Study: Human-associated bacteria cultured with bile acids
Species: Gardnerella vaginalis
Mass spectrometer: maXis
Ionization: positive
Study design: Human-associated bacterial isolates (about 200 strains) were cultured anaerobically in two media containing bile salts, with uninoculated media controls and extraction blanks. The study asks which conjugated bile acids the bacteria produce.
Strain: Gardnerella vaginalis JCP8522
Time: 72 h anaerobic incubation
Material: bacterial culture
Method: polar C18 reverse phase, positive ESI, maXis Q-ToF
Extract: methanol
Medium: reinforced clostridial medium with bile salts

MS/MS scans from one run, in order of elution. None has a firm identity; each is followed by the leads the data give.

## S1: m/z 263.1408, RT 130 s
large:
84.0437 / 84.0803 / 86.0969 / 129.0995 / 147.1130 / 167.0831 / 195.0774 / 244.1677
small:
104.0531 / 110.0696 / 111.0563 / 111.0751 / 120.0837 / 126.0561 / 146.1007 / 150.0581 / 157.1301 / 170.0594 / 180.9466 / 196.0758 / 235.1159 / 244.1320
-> Neutral losses: C5H8 to 195.0774. Tentatively H-Ile-Met-OH, CCC(C)C(N)C(=O)NC(CCSC)C(=O)O or a related isomer (C11H22N2O3S, [M+H]+). Likely class: Carboxylic acids and derivatives. This scan alone may not settle the call. Estimated probability 0.60.
Structure candidates for C11H22N2O3S [M+H]+, most likely first: Leu-met, CSCCC(NC(=O)C(N)CC(C)C)C(=O)O, p=15%; H-Ile-Met-OH, CCC(C)C(N)C(=O)NC(CCSC)C(=O)O, p=5%; not listed, p=80%

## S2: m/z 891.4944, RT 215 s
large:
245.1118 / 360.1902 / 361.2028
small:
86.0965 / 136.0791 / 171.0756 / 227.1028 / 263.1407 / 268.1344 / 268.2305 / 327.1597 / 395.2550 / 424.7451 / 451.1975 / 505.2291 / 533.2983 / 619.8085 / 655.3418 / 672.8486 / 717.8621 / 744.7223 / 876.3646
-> Fragments with one fitting formula: 171.0756 C7H11N2O3+, 86.0965 C5H12N+. Often a marker: 86.0965 (leucine or isoleucine immonium); isomers are possible. No formula scored well. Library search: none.

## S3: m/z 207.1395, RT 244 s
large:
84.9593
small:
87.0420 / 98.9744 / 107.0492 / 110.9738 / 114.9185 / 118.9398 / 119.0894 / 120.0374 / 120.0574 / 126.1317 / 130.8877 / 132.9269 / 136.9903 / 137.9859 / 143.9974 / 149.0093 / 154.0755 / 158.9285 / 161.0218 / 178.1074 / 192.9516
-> Ion formula probably C13H19O2+. This scan alone may not settle the call. Some main peaks are unassigned, so the spectrum may be mixed.

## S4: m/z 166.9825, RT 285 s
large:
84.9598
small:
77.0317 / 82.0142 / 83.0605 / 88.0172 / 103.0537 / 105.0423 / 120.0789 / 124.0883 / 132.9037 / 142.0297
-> No formula scored well. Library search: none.

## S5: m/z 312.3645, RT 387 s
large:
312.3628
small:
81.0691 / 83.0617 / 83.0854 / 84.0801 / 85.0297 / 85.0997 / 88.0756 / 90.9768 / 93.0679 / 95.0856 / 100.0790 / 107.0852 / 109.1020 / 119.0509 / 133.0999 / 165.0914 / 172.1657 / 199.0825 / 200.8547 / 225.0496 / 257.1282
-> Fragments with one fitting formula: 109.1020 C8H13+, 107.0852 C8H11+, 95.0856 C7H11+, 88.0756 C4H10NO+, 84.0801 C5H10N+, 83.0854 C6H11+, 81.0691 C6H9+. Often a marker: 84.0801 (lysine or pipecolate immonium); isomers are possible. No formula scored well. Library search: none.
